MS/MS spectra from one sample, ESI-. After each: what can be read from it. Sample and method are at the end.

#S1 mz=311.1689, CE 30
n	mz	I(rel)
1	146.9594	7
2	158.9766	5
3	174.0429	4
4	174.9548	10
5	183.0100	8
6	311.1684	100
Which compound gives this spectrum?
Ion formula probably C17H27O3S-. The call may need more than this one scan. Retention time: 21.9 min.

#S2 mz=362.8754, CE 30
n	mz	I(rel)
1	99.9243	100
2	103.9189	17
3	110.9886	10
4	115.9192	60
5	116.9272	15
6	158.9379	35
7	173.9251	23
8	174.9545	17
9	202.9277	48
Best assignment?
Reads as inorganic or metal-containing ion. Estimated probability 0.80. Retention time: 22.1 min.

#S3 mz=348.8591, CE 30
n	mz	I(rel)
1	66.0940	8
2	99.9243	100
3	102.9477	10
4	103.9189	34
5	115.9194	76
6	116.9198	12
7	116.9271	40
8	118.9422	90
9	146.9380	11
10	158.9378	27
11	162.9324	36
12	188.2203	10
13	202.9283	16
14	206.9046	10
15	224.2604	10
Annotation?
Reads as inorganic or metal-containing ion. Estimated probability 0.80. Retention time: 22.1 min.

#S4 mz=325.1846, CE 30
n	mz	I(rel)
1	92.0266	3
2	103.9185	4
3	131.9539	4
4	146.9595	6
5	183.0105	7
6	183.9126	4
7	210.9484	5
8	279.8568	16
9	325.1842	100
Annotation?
Ion formula probably C18H29O3S-. The call may need more than this one scan. Retention time: 21.8 min.

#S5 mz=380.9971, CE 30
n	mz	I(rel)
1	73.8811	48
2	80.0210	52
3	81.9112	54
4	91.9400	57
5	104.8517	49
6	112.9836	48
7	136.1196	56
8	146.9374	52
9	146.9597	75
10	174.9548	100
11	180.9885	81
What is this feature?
Reads as inorganic or metal-containing ion. Estimated probability 0.65. Retention time: 22.3 min.

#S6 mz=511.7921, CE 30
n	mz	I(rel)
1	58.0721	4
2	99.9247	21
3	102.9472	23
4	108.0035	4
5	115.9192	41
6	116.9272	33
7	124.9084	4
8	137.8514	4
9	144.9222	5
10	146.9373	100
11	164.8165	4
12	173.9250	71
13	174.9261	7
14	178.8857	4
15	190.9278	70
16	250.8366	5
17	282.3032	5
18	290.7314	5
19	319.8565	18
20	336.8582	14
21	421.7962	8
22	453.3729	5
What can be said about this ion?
Reads as inorganic or metal-containing ion. Estimated probability 0.80. Retention time: 22.1 min.

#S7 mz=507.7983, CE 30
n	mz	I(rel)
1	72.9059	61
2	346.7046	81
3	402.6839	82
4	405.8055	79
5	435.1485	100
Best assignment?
Reads as inorganic or metal-containing ion. Estimated probability 0.65. Retention time: 22.2 min.

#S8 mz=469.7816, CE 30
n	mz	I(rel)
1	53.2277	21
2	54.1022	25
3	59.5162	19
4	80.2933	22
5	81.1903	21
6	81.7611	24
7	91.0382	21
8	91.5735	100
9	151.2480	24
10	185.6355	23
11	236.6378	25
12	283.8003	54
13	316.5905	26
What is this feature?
Reads as inorganic or metal-containing ion. A better scan would help confirm this. Estimated probability 0.78. Retention time: 22.1 min.

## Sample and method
Study organism: Reticulitermes speratus
Mass spectrometer: Q Exactive
This injection: organism: Reticulitermes speratus; tissue: Queen food; isolate: QF_MT552
